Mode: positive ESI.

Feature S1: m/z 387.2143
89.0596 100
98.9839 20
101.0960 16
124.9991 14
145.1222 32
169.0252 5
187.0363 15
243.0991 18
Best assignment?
[M+H]+ of C16H35O8P, probably bis[2-(2-butoxyethoxy)ethyl] hydrogen phosphate, CCCCOCCOCCOP(=O)(O)OCCOCCOCCCC. Likely class: Organic phosphoric acids and derivatives. Estimated probability 0.70. Elutes at 4.4 min.
Possible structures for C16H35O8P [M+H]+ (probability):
  bis[2-(2-butoxyethoxy)ethyl] hydrogen phosphate, CCCCOCCOCCOP(=O)(O)OCCOCCOCCCC, p=0.70
  not listed, p=0.30
Peaks:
  m/z 243.0991 C8H20O6P+ (piece *OP(=O)(O)OCCOCCOCCCC)
  m/z 187.0363 C4H12O6P+
  m/z 169.0252 C4H10O5P+
  m/z 145.1222 C8H17O2+ (piece *CCOCCOCCCC)
  m/z 124.9991 C2H6O4P+
  m/z 101.0960 C6H13O+ (piece *CCOCCCC)
  m/z 98.9839 H4O4P+
  m/z 89.0596 C4H9O2+

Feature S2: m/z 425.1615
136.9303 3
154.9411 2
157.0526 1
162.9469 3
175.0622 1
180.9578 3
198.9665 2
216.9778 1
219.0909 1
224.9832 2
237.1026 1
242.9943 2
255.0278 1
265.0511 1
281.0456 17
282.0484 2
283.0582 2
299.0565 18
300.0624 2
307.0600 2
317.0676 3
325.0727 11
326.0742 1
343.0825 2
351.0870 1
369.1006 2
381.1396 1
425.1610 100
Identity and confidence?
Likely metal adduct ion. Estimated probability 0.51. Elutes at 4.4 min.

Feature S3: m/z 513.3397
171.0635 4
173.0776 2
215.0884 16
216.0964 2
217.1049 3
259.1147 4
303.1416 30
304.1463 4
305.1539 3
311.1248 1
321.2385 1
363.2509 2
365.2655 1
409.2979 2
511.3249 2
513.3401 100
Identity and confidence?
Likely formula C26H50O8 ([M+Na]+, ion C26H50NaO8+). Estimated probability 0.77. Elutes at 5.9 min.
Peaks:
  m/z 513.3401 C26H50NaO8+ (precursor)
  m/z 365.2655 C20H38NaO4+
  m/z 363.2509 C20H36NaO4+
  m/z 321.2385 C18H34NaO3+
  m/z 303.1416 C12H24NaO7+
  m/z 259.1147 C10H20NaO6+
  m/z 217.1049 C8H18NaO5+
  m/z 215.0884 C8H16NaO5+
  m/z 173.0776 C6H14NaO4+
  m/z 171.0635 C6H12NaO4+

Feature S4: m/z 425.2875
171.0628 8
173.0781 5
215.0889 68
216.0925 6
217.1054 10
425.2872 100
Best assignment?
Likely formula C22H42O6 ([M+Na]+, ion C22H42NaO6+). Estimated probability 0.76. Elutes at 5.9 min.
Peaks:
  m/z 425.2872 C22H42NaO6+ (precursor)
  m/z 215.0889 C8H16NaO5+
  m/z 173.0781 C6H14NaO4+
  m/z 171.0628 C6H12NaO4+

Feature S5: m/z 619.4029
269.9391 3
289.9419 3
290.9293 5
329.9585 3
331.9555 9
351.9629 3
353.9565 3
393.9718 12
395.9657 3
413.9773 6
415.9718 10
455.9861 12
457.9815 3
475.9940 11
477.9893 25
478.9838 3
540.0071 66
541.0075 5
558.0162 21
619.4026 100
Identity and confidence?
Best ion formula, uncertain: C30H60NaO11+. Much of the strong signal is not assigned to this ion. Elutes at 7.0 min.

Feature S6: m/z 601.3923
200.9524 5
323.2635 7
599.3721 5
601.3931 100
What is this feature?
Best ion formula, uncertain: C38H54N2O2P+. A better scan would help confirm this. Elutes at 5.6 min.

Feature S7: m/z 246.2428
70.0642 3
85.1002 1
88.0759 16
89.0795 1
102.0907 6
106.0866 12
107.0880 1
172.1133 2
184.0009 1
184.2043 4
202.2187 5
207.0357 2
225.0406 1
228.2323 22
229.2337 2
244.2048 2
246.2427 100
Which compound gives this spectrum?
The ion is C14H32NO2+. A better scan would help confirm this. Estimated probability 0.98. Elutes at 4.6 min.
Peaks:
  m/z 246.2427 C14H32NO2+ (precursor)
  m/z 228.2323 C14H30NO+
  m/z 85.1002 C6H13+

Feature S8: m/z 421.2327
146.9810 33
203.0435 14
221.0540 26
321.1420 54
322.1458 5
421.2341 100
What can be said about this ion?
Likely formula C18H39O7P ([M+Na]+, ion C18H39NaO7P+). Likely class: Organic phosphoric acids and derivatives. Estimated probability 1.00. Elutes at 6.7 min.
Possible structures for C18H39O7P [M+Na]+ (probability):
  Tri(butoxyethyl)phosphate, CCCCOCCOP(=O)(OCCOCCCC)OCCOCCCC, p=0.17
  not listed, p=0.83
Peaks:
  m/z 421.2341 C18H39NaO7P+ (precursor)
  m/z 221.0540 C6H15NaO5P+
  m/z 203.0435 C6H13NaO4P+
  m/z 146.9810 C2H5NaO4P+

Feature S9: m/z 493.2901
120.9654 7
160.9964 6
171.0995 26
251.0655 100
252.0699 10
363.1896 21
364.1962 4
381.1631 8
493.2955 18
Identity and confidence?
Likely formula C22H47O8P ([M+Na]+, ion C22H47NaO8P+). Estimated probability 0.82. Elutes at 7.0 min.
Peaks:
  m/z 381.1631 C14H31NaO8P+
  m/z 363.1896 C15H33NaO6P+
  m/z 251.0655 C7H17NaO6P+
  m/z 171.0995 C7H16NaO3+
  m/z 160.9964 C3H7NaO4P+

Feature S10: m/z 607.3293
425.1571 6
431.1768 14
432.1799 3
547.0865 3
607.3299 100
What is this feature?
[M+Na]+ of C27H52O13; best candidate, uncertain: C#CCOCCOCCOCCOCCOCCOCCOCCOCCOCCOCCOCCOCCO. A better scan would help confirm this. Estimated probability 0.60. Elutes at 4.5 min.
Possible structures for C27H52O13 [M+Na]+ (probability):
  C#CCOCCOCCOCCOCCOCCOCCOCCOCCOCCOCCOCCOCCO, p=0.60
  not listed, p=0.40
Peaks:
  m/z 607.3299 C27H52NaO13+ (precursor)
  m/z 431.1768 C16H31O13+

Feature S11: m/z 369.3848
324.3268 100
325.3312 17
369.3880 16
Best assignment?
[M+H]+ of C23H48N2O; probably Stearamidopropyl dimethylamine, CCCCCCCCCCCCCCCCCC(=O)NCCCN(C)C or a near isomer. Likely class: Fatty Acyls. Estimated probability 0.80. Elutes at 7.1 min.
Possible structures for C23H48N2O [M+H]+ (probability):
  Stearamidopropyl dimethylamine, CCCCCCCCCCCCCCCCCC(=O)NCCCN(C)C, p=0.80
  not listed, p=0.20
Peaks:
  m/z 324.3268 C21H42NO+

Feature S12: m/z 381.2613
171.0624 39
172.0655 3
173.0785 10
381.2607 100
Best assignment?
Best ion formula, uncertain: C20H38NaO5+. Estimated probability 0.67. Elutes at 5.9 min.
Peaks:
  m/z 381.2607 C20H38NaO5+ (precursor)
  m/z 173.0785 C6H14NaO4+
  m/z 171.0624 C6H12NaO4+

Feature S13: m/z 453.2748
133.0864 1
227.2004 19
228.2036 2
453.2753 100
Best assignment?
[M+H]+ of C27H36N2O4; best candidate, uncertain: Repaglinide, CCOc1cc(CC(=O)NC(CC(C)C)c2ccccc2N2CCCCC2)ccc1C(=O)O. A better scan would help confirm this. Estimated probability 0.56. Elutes at 6.9 min.
Possible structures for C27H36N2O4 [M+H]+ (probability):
  Repaglinide, CCOc1cc(CC(=O)NC(CC(C)C)c2ccccc2N2CCCCC2)ccc1C(=O)O, p=0.56
  not listed, p=0.44
Peaks:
  m/z 453.2753 C27H37N2O4+ (precursor)
  m/z 227.2004 C14H27O2+

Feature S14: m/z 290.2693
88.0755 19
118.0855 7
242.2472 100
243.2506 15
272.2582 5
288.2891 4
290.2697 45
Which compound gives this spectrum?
Best ion formula, uncertain: C16H36NO3+. Estimated probability 0.50. Elutes at 5.3 min.
Possible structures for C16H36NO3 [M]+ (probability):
  dodecyl-hydroxy-bis(2-hydroxyethyl)azanium, CCCCCCCCCCCC[N+](O)(CCO)CCO, p=0.43
  not listed, p=0.57
Peaks:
  m/z 290.2697 C16H36NO3+ (precursor)
  m/z 272.2582 C16H34NO2+
  m/z 242.2472 C15H32NO+
  m/z 118.0855 C5H12NO2+
  m/z 88.0755 C4H10NO+

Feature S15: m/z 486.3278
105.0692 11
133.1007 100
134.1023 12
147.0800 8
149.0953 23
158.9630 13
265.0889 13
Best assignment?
Candidate ion formulas, none certain: C22H48NO10+ (78% of fragment height). If right, neutral C22H44O10, [M+NH4]+. If C22H48NO10+: fragment formulas: 149.0953 C10H13O+, 147.0800 C10H11O+, 133.1007 C10H13+, 105.0692 C8H9+. Elutes at 7.5 min.

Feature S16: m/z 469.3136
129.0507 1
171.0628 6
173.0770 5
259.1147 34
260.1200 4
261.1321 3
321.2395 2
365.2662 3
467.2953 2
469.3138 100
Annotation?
Candidate ion formulas, none certain: C24H46NaO7+ (65% of fragment height). Elutes at 5.9 min.

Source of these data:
Source given for the study: Marine Sediment
Acquired on: impact
Study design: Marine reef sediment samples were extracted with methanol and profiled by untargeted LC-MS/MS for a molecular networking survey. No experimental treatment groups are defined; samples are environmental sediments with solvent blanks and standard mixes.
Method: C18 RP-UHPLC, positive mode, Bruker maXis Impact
Extract: 50% methanol
Material: marine reef sediment
Title: SEED Sediment Samples Dec 2018
